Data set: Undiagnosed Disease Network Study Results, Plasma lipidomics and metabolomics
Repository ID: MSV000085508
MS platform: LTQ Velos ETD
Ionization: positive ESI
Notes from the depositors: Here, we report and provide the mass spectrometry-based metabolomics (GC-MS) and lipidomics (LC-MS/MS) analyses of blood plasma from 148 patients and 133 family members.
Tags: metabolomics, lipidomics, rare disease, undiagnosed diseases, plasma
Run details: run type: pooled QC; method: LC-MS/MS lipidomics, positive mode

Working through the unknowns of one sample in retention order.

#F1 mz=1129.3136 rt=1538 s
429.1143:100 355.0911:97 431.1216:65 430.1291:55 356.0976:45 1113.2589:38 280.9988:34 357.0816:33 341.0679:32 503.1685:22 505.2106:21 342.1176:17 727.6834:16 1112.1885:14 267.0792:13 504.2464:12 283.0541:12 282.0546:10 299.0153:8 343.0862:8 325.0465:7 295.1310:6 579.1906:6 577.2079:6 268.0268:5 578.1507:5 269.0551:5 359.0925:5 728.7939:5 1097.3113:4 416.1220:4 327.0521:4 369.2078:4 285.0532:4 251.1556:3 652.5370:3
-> Reads as siloxane background ion. A better scan would help confirm this.

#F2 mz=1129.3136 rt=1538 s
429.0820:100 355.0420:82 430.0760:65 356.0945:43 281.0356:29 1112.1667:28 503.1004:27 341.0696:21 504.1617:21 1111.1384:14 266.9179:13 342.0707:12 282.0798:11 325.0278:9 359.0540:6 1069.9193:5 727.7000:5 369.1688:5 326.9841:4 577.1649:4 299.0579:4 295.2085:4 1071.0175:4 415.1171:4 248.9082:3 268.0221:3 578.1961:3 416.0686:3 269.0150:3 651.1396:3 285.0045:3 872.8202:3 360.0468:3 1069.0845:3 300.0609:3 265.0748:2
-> Reads as siloxane background ion. A better scan would help confirm this.

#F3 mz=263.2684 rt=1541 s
132.1381:100[C7H18NO+ (loss of C7H17NO)] 104.9919:3
-> Tentative composition C14H35N2O2+.

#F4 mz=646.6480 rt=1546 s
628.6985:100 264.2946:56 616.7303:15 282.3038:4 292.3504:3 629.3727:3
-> The ion is C43H84NO2+. A better scan would help confirm this. Much of the strong signal is not assigned to this ion.

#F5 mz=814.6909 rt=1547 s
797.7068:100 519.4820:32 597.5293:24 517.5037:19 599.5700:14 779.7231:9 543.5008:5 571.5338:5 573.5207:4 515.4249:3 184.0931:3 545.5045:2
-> Tentative composition C51H92NO6+. A better scan would help confirm this. Much of the strong signal is not assigned to this ion.

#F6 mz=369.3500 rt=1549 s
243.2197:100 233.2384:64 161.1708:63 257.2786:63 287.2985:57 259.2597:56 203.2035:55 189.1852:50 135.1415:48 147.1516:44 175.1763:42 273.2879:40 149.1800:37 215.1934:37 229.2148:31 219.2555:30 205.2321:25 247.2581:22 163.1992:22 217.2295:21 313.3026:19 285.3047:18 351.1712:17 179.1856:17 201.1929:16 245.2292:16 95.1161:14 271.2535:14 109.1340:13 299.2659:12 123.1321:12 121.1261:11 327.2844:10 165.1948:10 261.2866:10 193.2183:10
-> The ion is C27H45+. A better scan would help confirm this. Much of the strong signal is not assigned to this ion.

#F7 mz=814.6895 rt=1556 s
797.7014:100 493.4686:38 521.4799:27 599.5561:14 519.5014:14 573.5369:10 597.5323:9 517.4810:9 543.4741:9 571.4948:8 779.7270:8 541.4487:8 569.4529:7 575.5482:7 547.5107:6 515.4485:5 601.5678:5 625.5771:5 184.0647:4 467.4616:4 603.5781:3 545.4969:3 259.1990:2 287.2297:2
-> Tentative composition C51H92NO6+.

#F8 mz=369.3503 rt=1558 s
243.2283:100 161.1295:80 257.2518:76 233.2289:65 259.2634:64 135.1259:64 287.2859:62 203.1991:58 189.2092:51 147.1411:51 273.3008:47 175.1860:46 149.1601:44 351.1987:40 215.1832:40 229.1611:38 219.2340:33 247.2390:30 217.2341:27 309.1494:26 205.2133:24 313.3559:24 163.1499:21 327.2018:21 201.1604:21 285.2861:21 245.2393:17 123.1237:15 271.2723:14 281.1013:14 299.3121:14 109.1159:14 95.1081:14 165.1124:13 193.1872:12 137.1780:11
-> The ion is C27H45+. A better scan would help confirm this. Much of the strong signal is not assigned to this ion.

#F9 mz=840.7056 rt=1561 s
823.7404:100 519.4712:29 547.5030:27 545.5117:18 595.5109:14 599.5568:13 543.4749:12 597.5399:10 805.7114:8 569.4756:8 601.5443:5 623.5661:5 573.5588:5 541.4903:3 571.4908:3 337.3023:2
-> Tentative composition C53H94NO6+. Much of the strong signal is not assigned to this ion.

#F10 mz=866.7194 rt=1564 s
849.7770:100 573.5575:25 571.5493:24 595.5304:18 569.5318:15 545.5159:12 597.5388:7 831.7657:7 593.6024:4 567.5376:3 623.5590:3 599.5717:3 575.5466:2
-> Tentative composition C55H96NO6+. Much of the strong signal is not assigned to this ion.

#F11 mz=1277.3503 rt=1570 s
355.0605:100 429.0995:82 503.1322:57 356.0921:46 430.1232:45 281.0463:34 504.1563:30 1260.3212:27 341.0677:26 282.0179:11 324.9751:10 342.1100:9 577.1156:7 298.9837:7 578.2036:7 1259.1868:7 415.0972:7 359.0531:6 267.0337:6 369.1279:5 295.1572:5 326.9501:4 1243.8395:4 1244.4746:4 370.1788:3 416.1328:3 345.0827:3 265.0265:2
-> Reads as siloxane background ion. A better scan would help confirm this.

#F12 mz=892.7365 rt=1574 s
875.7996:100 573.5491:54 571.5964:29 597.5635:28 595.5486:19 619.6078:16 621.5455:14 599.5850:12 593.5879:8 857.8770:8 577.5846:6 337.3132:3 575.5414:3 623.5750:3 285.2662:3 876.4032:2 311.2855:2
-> Tentative composition C57H98NO6+.

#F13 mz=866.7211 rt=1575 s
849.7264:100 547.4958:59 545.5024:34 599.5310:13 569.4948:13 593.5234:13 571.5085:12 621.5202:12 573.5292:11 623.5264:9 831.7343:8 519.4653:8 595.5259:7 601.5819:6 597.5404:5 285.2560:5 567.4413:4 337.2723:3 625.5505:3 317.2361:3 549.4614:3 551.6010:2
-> Tentative composition C55H96NO6+.

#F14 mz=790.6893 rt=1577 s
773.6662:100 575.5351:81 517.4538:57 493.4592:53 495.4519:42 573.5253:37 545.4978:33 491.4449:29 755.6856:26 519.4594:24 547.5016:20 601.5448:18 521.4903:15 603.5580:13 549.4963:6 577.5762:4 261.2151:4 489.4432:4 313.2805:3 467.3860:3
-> The ion is C49H92NO6+.

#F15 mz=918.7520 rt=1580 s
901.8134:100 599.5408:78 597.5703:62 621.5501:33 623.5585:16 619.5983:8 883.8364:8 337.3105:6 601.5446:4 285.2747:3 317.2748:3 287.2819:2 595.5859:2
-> Tentative composition C59H100NO6+. A better scan would help confirm this.

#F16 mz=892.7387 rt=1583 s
317.2083:100 318.2116:49 547.4719:48[C35H63O4+] 95.0852:41[C7H11+] 121.1011:32[C9H13+] 573.4869:27[C37H65O4+] 548.4744:25 135.1167:24[C10H15+] 109.1009:24[C8H13+] 91.0538:22[C7H7+] 133.1011:22[C10H13+] 119.0854:21[C9H11+] 93.0695:21[C7H9+] 131.0854:21[C10H11+] 107.0852:18[C8H11+] 636.4670:17 105.0695:17[C8H9+] 123.1167:17[C9H15+] 145.1011:16[C11H13+] 574.4910:15 311.2581:15[C19H35O3+] 117.0697:15[C9H9+] 598.4890:14 597.4857:14[C39H65O4+] 161.1322:13[C12H17+] 201.1637:13[C15H21+] 147.1168:13[C11H15+] 159.1166:13[C12H15+] 595.4715:13[C39H63O4+] 571.4720:13[C37H63O4+] 621.4868:12[C41H65O4+] 337.2734:12[C21H37O3+] 149.1325:11[C11H17+] 173.1322:10[C13H17+] 635.4640:10[C41H63O5+] 171.1167:10[C13H15+]
-> The ion is C57H98NO6+. Likely class: Glycerolipids.
